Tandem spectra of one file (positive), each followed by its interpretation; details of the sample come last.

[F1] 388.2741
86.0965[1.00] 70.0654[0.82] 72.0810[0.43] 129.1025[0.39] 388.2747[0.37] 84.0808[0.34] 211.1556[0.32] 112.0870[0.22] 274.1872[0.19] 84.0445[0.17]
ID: Likely formula C17H34N6O4 ([M+H]+, ion C17H35N6O4+). What was isolated is the M+1 isotope of that ion. (p = 0.76). It comes off at 41 s.

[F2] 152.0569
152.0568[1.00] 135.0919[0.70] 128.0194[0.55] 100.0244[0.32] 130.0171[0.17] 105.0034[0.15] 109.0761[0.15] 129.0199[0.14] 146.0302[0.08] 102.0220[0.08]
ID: Tentative composition C5H6N5O+. Much of the strong signal is not assigned to this ion. It comes off at 72 s.

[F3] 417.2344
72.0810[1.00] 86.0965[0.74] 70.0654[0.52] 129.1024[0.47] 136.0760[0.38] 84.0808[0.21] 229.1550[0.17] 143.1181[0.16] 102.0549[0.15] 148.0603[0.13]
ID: Tentative composition C18H33N4O7+. (p = 0.66). It comes off at 103 s.
Peaks: m/z 70.0654 C4H8N+; m/z 72.0810 C4H10N+; m/z 84.0808 C5H10N+; m/z 86.0965 C5H12N+; m/z 102.0549 C4H8NO2+; m/z 129.1024 C6H13N2O+; m/z 136.0760 C8H10NO+; m/z 143.1181 C7H15N2O+; m/z 148.0603 C5H10NO4+; m/z 229.1550 C11H21N2O3+

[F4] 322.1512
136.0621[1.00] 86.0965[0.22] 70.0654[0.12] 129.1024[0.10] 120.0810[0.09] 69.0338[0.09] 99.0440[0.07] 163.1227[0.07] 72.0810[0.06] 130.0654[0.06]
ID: Likely formula C14H19N5O4 ([M+H]+, ion C14H20N5O4+). Class: Purine nucleosides. (p = 0.86). It comes off at 166 s.
Candidates for C14H19N5O4 [M+H]+, with the chance of each: 10% famciclovir, CC(=O)OCC(CCn1cnc2c[nH]c(=N)nc21)COC(C)=O; 90% none of these
Peaks: m/z 69.0338 C4H5O+; m/z 70.0654 C4H8N+; m/z 72.0810 C4H10N+; m/z 86.0965 C5H12N+; m/z 99.0440 C5H7O2+; m/z 120.0810 C8H10N+; m/z 129.1024 C6H13N2O+; m/z 130.0654 C9H8N+; m/z 136.0621 C5H6N5+; m/z 163.1227 C10H15N2+

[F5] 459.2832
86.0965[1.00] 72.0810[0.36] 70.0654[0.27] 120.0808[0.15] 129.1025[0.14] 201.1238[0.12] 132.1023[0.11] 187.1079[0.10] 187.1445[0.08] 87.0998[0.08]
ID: Tentative composition C21H39N4O7+. (p = 0.70). It comes off at 173 s.
Peaks: m/z 70.0654 C4H8N+; m/z 72.0810 C4H10N+; m/z 86.0965 C5H12N+; m/z 120.0808 C8H10N+; m/z 129.1025 C6H13N2O+; m/z 132.1023 C6H14NO2+; m/z 187.1079 C8H15N2O3+; m/z 187.1445 C9H19N2O2+; m/z 201.1238 C9H17N2O3+

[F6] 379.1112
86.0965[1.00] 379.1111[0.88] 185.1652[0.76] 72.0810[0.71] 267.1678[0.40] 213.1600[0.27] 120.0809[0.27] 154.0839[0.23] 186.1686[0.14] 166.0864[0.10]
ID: Fragments with one fitting formula: 120.0809 C8H10N+, 86.0965 C5H12N+, 72.0810 C4H10N+. Often a marker: 120.0809 (phenylalanine immonium), 86.0965 (leucine or isoleucine immonium); isomers are possible. Tentative formulas, best first: C12H24KN2O9+ 0.31. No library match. It comes off at 174 s.

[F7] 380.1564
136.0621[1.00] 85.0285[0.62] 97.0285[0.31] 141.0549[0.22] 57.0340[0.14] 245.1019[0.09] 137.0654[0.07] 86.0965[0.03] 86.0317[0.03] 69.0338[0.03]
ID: [M+H]+ of C16H21N5O6, probably CCC(=O)OC1C(CO)OC(n2cnc3c(N)ncnc32)C1OC(=O)CC. (p = 0.80). It comes off at 180 s.
Candidates for C16H21N5O6 [M+H]+, with the chance of each: 80% CCC(=O)OC1C(CO)OC(n2cnc3c(N)ncnc32)C1OC(=O)CC; 20% none of these
Peaks: m/z 57.0340 C3H5O+; m/z 85.0285 C4H5O2+; m/z 97.0285 C5H5O2+; m/z 136.0621 C5H6N5+ protonated adenine; m/z 141.0549 C7H9O3+; m/z 245.1019 C11H17O6+ (*C1OC(CO)C(OC(=O)CC)C1OC(=O)CC)

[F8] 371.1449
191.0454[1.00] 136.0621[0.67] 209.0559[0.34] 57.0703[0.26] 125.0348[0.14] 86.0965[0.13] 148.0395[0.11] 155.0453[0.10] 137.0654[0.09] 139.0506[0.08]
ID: Tentative composition C16H23N2O8+. (p = 0.59). It comes off at 192 s.
Peaks: m/z 57.0703 C4H9+; m/z 86.0965 C5H12N+; m/z 125.0348 C5H5N2O2+; m/z 139.0506 C6H7N2O2+; m/z 148.0395 C8H6NO2+; m/z 155.0453 C6H7N2O3+; m/z 191.0454 C9H7N2O3+; m/z 209.0559 C9H9N2O4+

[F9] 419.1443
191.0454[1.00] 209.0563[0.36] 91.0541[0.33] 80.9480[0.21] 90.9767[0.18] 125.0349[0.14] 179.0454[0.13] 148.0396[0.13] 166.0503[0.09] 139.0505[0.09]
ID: Fragments with one fitting formula: 139.0505 C6H7N2O2+, 125.0349 C5H5N2O2+, 91.0541 C7H7+. Often a marker: 91.0541 (benzyl or tropylium); isomers are possible. No confident formula. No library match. It comes off at 215 s.

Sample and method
Organism: Bacteroides cellulosilyticus
Acquired on: Q Exactive
Study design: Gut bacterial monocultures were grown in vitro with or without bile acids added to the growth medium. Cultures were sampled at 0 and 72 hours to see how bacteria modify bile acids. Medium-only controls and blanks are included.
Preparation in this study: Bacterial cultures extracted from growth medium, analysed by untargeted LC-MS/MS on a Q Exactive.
Time: 72 h
Strain: G001318345 | Bacteroides cellulosilyticus DSM 14838
Material: bacterial culture
Treatment: no bile acids (control)
Study: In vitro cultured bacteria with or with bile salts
Tags: Bile acids, Mono-culture
